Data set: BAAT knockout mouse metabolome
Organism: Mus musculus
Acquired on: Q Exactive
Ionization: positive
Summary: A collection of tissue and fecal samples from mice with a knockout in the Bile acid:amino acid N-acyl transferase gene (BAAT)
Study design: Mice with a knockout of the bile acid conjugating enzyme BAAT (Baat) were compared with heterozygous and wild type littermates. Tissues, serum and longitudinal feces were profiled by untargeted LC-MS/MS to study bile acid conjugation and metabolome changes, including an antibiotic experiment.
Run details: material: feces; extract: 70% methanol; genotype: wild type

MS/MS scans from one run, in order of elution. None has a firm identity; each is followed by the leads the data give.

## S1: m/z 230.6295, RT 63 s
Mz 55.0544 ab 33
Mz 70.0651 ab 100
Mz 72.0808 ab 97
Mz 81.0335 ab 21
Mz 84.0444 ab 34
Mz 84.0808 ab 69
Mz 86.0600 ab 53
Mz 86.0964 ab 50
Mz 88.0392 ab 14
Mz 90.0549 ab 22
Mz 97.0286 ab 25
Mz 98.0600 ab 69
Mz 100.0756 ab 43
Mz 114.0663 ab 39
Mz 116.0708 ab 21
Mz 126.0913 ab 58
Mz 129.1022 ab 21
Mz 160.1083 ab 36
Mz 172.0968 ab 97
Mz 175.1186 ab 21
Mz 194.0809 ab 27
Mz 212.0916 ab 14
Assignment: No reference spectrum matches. Formula: undetermined.

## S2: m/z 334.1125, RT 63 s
Mz 55.0544 ab 11 ann C4H7+
Mz 60.0446 ab 27 ann C2H6NO+
Mz 70.0651 ab 28 ann C4H8N+
Mz 72.0807 ab 87 ann C4H10N+
Mz 82.0651 ab 12 ann C5H8N+
Mz 84.0442 ab 12 ann C4H6NO+
Mz 84.0807 ab 45 ann C5H10N+
Mz 86.0964 ab 100 ann C5H12N+
Mz 102.0548 ab 13 ann C4H8NO2+
Mz 119.0494 ab 15 ann C8H7O+
Mz 129.1021 ab 14
Mz 132.1019 ab 15 ann C6H14NO2+
Mz 133.0611 ab 13
Mz 136.0757 ab 40 ann C8H10NO+
Mz 142.0861 ab 11 ann C7H12NO2+
Mz 151.0389 ab 18 ann C8H7O3+
Mz 159.1129 ab 11
Mz 173.1283 ab 19
Mz 179.0340 ab 22 ann C9H7O4+
Mz 187.1076 ab 44
Mz 201.1235 ab 19
Mz 215.1030 ab 11
Assignment: Tentative composition C13H20NO9+. This ion alone may not settle the call.

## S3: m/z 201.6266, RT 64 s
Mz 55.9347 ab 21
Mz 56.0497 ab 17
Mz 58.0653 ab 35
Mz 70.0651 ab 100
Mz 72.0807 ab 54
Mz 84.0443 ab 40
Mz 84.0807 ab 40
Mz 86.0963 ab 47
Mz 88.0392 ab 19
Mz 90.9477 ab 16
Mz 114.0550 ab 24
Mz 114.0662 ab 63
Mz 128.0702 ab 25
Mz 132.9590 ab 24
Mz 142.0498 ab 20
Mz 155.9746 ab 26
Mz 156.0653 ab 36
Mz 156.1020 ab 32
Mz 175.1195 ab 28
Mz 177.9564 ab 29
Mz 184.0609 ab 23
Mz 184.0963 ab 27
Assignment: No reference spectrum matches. Formula: undetermined.

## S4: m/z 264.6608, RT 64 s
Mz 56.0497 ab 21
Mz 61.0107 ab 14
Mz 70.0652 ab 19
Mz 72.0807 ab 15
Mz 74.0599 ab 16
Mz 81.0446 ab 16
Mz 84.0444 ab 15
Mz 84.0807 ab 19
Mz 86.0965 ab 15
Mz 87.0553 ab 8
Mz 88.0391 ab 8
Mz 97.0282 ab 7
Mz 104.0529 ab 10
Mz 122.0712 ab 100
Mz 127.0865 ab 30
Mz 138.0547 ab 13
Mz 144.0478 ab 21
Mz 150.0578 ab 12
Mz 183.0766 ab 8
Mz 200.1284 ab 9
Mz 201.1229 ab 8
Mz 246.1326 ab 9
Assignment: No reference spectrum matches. Formula: undetermined. Low-mass fragments fit 56.0497 C3H6N+.

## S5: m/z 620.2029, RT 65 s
Mz 55.0180 ab 16 ann C3H3O+
Mz 57.0337 ab 16 ann C3H5O+
Mz 69.0335 ab 54 ann C4H5O+
Mz 73.0284 ab 22 ann C3H5O2+
Mz 81.0335 ab 7 ann C5H5O+
Mz 85.0283 ab 27 ann C4H5O2+
Mz 87.0440 ab 8 ann C4H7O2+
Mz 97.0283 ab 100 ann C5H5O2+
Mz 99.0438 ab 12 ann C5H7O2+
Mz 115.0390 ab 76 ann C5H7O3+
Mz 133.0495 ab 58 ann C5H9O4+
Mz 143.0340 ab 17 ann C6H7O4+
Mz 145.0494 ab 14 ann C6H9O4+
Mz 157.0496 ab 10 ann C7H9O4+
Mz 171.0288 ab 28 ann C7H7O5+
Mz 187.0600 ab 14 ann C8H11O5+
Mz 189.0393 ab 57 ann C7H9O6+
Mz 207.0497 ab 24 ann C7H11O7+
Mz 211.0598 ab 9 ann C10H11O5+
Mz 229.0701 ab 9 ann C10H13O6+
Mz 247.0811 ab 22 ann C10H15O7+
Mz 265.0915 ab 52 ann C10H17O8+
Assignment: Ion C22H38NO19+, likely [M+NH4]+ of C22H34O19; structure open. Likely class: Organooxygen compounds.
Ranked candidates for C22H34O19 [M+NH4]+: Ribocitrin, O=C(O)CCC(CC(=O)O)(OC1OC(CO)C(OC2OC(CO)C(O)C2OC2OC(CO)C(O)C2O)C1O)C(=O)O, p=43% | O=C(O)CCC(CC(=O)O)(OC1OC(CO)C(OC2OC(CO)C(O)C2O)C1OC1OC(CO)C(O)C1O)C(=O)O, p=11% | none of these, p=46%

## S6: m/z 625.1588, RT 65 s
Mz 57.0337 ab 3 ann C3H5O+
Mz 73.0467 ab 5
Mz 91.0618 ab 3
Mz 149.0453 ab 3 ann C5H9O5+
Mz 155.0314 ab 16 ann C5H8NaO4+
Mz 167.0556 ab 12 ann C5H11O6+
Mz 173.0423 ab 5 ann C5H10NaO5+
Mz 225.0423 ab 15
Mz 226.0428 ab 4
Mz 227.0220 ab 4
Mz 239.0944 ab 16
Mz 240.0965 ab 5
Mz 287.0737 ab 51 ann C10H16NaO8+
Mz 287.1037 ab 4
Mz 295.1029 ab 4 ann C11H19O9+
Mz 296.1063 ab 3
Mz 299.0612 ab 4 ann C9H15O11+
Mz 305.0841 ab 7 ann C10H18NaO9+
Mz 369.1234 ab 3
Mz 419.1155 ab 50 ann C15H24NaO12+
Mz 437.1272 ab 12
Mz 625.1586 ab 100 ann C22H34NaO19+ precursor
Assignment: Tentative composition C22H34NaO19+.
Ranked candidates for C22H34O19 [M+Na]+: Ribocitrin, O=C(O)CCC(CC(=O)O)(OC1OC(CO)C(OC2OC(CO)C(O)C2OC2OC(CO)C(O)C2O)C1O)C(=O)O, p=50% | none of these, p=50%

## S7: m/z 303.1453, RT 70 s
Mz 70.0651 ab 15 ann C4H8N+
Mz 72.0807 ab 4 ann C4H10N+
Mz 83.0603 ab 11 ann C4H7N2+
Mz 84.0807 ab 4
Mz 86.0963 ab 7 ann C5H12N+
Mz 93.0446 ab 6 ann C5H5N2+
Mz 110.0713 ab 100 ann C5H8N3+
Mz 133.0611 ab 8 ann C4H9N2O3+
Mz 138.0660 ab 3
Mz 142.0862 ab 7 ann C7H12NO2+
Mz 143.1183 ab 5 ann C7H15N2O+
Mz 156.0764 ab 4 ann C6H10N3O2+
Mz 170.0815 ab 4 ann C8H12NO3+
Mz 257.1397 ab 4
Mz 285.1335 ab 6 ann C15H17N4O2+
Mz 303.1456 ab 13 ann C15H19N4O3+ precursor
Assignment: Tentatively Histidinyl-Phenylalanine, NC(Cc1cnc[nH]1)C(=O)NC(Cc1ccccc1)C(=O)O or a related isomer (C15H18N4O3, [M+H]+). Likely class: Carboxylic acids and derivatives.
Ranked candidates for C15H18N4O3 [M+H]+: Histidinyl-Phenylalanine, NC(Cc1cnc[nH]1)C(=O)NC(Cc1ccccc1)C(=O)O, p=34% | Phe-his, NC(Cc1ccccc1)C(=O)NC(Cc1cnc[nH]1)C(=O)O, p=5% | none of these, p=61%

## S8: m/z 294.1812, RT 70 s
Mz 56.0497 ab 4
Mz 72.0808 ab 19 ann C4H10N+
Mz 84.0807 ab 100 ann C5H10N+
Mz 86.0966 ab 4 ann C5H12N+
Mz 88.0392 ab 5 ann C3H6NO2+
Mz 107.0491 ab 10 ann C7H7O+
Mz 120.0808 ab 9 ann C8H10N+
Mz 129.1024 ab 13 ann C6H13N2O+
Mz 144.1019 ab 5 ann C7H14NO2+
Mz 147.1129 ab 4
Mz 206.1175 ab 16 ann C12H16NO2+
Mz 230.1385 ab 5
Mz 258.1331 ab 4
Mz 276.1440 ab 11
Mz 277.1546 ab 6 ann C15H21N2O3+
Mz 277.1856 ab 6
Mz 294.1814 ab 17 ann C15H24N3O3+ precursor
Assignment: Tentatively Lysylphenylalanine, NCCCCC(N)C(=O)NC(Cc1ccccc1)C(=O)O or a related isomer (C15H23N3O3, [M+H]+). Likely class: Carboxylic acids and derivatives.
Ranked candidates for C15H23N3O3 [M+H]+: Lysylphenylalanine, NCCCCC(N)C(=O)NC(Cc1ccccc1)C(=O)O, p=60% | phenylalanyllysine, NCCCCC(NC(=O)C(N)Cc1ccccc1)C(=O)O, p=8% | none of these, p=32%

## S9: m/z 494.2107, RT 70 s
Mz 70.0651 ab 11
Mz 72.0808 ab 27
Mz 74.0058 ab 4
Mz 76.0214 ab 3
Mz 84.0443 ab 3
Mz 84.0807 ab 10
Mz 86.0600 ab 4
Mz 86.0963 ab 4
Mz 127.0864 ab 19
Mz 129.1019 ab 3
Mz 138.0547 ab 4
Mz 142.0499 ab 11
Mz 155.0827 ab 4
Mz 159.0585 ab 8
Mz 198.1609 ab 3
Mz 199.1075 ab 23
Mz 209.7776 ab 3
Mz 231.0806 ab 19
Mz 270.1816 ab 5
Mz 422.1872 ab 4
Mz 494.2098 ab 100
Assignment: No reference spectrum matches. Candidate ion formulas, none certain: C27H32N3O4S+ (score 0.46, explains 93%). Low-mass fragments fit 142.0499 C6H8NO3+, 138.0547 C7H8NO2+, 129.1019 C6H13N2O+, 127.0864 C6H11N2O+, 86.0963 C5H12N+, 86.0600 C4H8NO+, 84.0807 C5H10N+, 84.0443 C4H6NO+, 72.0808 C4H10N+, 70.0651 C4H8N+. Possible markers: 84.0807 (lysine or pipecolate immonium), 70.0651 (proline immonium).

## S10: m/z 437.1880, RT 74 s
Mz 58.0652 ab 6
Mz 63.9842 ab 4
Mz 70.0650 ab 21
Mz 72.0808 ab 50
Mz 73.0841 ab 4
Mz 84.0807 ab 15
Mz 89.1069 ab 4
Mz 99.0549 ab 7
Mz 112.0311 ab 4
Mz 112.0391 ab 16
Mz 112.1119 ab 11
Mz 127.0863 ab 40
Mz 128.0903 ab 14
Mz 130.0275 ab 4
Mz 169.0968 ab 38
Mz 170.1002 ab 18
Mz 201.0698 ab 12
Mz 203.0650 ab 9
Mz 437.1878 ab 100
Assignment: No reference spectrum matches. Formula: undetermined. Low-mass fragments fit 169.0968 C8H13N2O2+, 127.0863 C6H11N2O+, 112.1119 C7H14N+, 112.0391 C5H6NO2+, 99.0549 C4H7N2O+, 89.1069 C4H13N2+, 84.0807 C5H10N+, 72.0808 C4H10N+, 70.0650 C4H8N+, 58.0652 C3H8N+. Possible markers: 84.0807 (lysine or pipecolate immonium), 70.0650 (proline immonium).

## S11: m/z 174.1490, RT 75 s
Mz 58.0653 ab 14 ann C3H8N+
Mz 59.0731 ab 11
Mz 60.0809 ab 50 ann C3H10N+
Mz 69.0699 ab 8 ann C5H9+
Mz 70.0653 ab 2 ann C4H8N+
Mz 73.0647 ab 5 ann C4H9O+
Mz 128.0701 ab 4
Mz 146.0596 ab 3
Mz 156.0654 ab 3
Mz 174.1488 ab 100 ann C9H20NO2+ precursor
Assignment: Ion C9H20NO2+, likely [M+H]+ of C9H19NO2; structure open. Likely class: Carboxylic acids and derivatives.
Ranked candidates for C9H19NO2 [M+H]+: 3-methyl-2-(trimethylammonio)pentanoate, CCC(C)C(C(=O)[O-])[N+](C)(C)C, p=18% | [(1S)-1-carboxy-3-methylbutyl]-trimethylazanium, CC(C)CC(C(=O)[O-])[N+](C)(C)C, p=11% | none of these, p=71%

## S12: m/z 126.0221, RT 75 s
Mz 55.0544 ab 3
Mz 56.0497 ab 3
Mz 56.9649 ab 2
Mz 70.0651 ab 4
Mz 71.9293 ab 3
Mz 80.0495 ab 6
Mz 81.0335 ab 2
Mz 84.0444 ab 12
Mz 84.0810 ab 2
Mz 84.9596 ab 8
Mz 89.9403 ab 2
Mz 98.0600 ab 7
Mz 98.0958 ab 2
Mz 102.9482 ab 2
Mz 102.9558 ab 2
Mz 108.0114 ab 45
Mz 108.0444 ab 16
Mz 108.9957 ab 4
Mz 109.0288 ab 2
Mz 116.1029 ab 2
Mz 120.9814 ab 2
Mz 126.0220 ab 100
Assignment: Tentatively Taurine, NCCS(=O)(=O)O (C2H7NO3S, [M+H]+).

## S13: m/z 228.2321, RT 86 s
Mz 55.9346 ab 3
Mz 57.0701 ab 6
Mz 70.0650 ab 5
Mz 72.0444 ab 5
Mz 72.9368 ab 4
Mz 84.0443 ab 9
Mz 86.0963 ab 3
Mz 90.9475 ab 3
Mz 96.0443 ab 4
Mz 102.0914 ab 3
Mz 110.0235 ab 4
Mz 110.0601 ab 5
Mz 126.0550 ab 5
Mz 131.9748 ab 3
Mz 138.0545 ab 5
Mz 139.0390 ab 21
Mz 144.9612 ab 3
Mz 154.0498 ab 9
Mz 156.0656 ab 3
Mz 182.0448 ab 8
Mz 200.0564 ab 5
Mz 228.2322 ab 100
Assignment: Tentative composition C14H30NO+. A better scan would help confirm this.

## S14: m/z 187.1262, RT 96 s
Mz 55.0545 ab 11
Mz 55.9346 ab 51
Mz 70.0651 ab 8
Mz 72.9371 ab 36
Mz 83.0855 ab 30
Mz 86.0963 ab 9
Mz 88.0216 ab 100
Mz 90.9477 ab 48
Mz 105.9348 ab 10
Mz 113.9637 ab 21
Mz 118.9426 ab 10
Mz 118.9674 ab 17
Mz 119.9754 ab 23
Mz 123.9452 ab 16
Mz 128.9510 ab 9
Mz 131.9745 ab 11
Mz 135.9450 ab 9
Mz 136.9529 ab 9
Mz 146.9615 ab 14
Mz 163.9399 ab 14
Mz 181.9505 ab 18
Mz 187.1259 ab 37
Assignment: Tentative composition C9H19N2S+. This spectrum alone may not be enough to confirm it. Much of the strong signal is not assigned to this ion.

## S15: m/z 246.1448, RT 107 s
Mz 69.0699 ab 68 ann C5H9+
Mz 70.0287 ab 11 ann C3H4NO+
Mz 85.0396 ab 20 ann C3H5N2O+
Mz 86.0963 ab 75 ann C5H12N+
Mz 87.0553 ab 78 ann C3H7N2O+
Mz 96.0808 ab 10 ann C6H10N+
Mz 98.0236 ab 30 ann C4H4NO2+
Mz 110.0236 ab 57 ann C5H4NO2+
Mz 113.1072 ab 34 ann C6H13N2+
Mz 124.0391 ab 19 ann C6H6NO2+
Mz 132.1017 ab 27 ann C6H14NO2+
Mz 141.1022 ab 89 ann C7H13N2O+
Mz 155.1179 ab 9 ann C8H15N2O+
Mz 166.0863 ab 88 ann C9H12NO2+
Mz 183.1126 ab 11 ann C9H15N2O2+
Mz 187.1076 ab 64 ann C8H15N2O3+
Mz 200.1395 ab 33 ann C9H18N3O2+
Mz 211.1079 ab 7 ann C10H15N2O3+
Mz 212.0916 ab 100
Mz 228.1343 ab 8 ann C10H18N3O3+
Mz 229.1183 ab 61 ann C10H17N2O4+
Mz 246.1465 ab 18 ann C10H20N3O4+ precursor
Assignment: Ion C10H20N3O4+, likely [M+H]+ of C10H19N3O4; structure open. Likely class: Carboxylic acids and derivatives.
Ranked candidates for C10H19N3O4 [M+H]+: Asparaginyl-Isoleucine, CCC(C)C(NC(=O)C(N)CC(N)=O)C(=O)O, p=18% | Asn-Leu, CC(C)CC(NC(=O)C(N)CC(N)=O)C(=O)O, p=4% | none of these, p=78%
